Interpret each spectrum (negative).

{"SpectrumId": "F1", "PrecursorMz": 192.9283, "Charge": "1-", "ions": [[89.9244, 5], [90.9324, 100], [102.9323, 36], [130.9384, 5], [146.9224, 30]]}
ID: Likely inorganic or metal-containing ion. RT = 4.4 min

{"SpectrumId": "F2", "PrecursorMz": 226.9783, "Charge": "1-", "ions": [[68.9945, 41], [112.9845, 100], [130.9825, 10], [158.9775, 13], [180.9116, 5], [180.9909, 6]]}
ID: Likely inorganic or metal-containing ion. RT = 4.6 min

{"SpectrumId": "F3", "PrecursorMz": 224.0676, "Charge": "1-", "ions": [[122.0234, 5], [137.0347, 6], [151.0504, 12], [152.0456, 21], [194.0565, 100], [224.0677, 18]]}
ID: [M-H]- of C9H11N3O4; best candidate, uncertain: 3-hydroxy-N'-(4-nitrophenyl)propanehydrazide, O=C(CCO)NNc1ccc([N+](=O)[O-])cc1. Likely class: Benzene and substituted derivatives. RT = 4.8 min.
Candidates for C9H11N3O4 [M-H]-, with the chance of each: 3-hydroxy-N'-(4-nitrophenyl)propanehydrazide, O=C(CCO)NNc1ccc([N+](=O)[O-])cc1 (0.66); none of these (0.34)
Peak assignments: 122.0234 C6H4NO2-; 137.0347 C6H5N2O2- (loss of C3H5NO2); 151.0504 C7H7N2O2- (loss of C2H3NO2); 152.0456 C6H6N3O2- (loss of C3H4O2); 194.0565 C8H8N3O3- (loss of CH2O); 224.0677 C9H10N3O4- (precursor)

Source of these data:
Species: Homo sapiens
Acquired on: Thermo Q Exactive HF hybrid Orbitrap
Study design: Targeted LC-MS/MS of short chain fatty acids in stool from children at high risk of peanut allergy. Stool was sampled in infancy and again in mid-childhood, and children were grouped by whether they developed peanut allergy by mid-childhood.
Clinical group: no peanut allergy
Time: mid-childhood
Material: stool
Method: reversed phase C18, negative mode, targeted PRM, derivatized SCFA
Run details: treatment: control_mid-childhood
Dataset: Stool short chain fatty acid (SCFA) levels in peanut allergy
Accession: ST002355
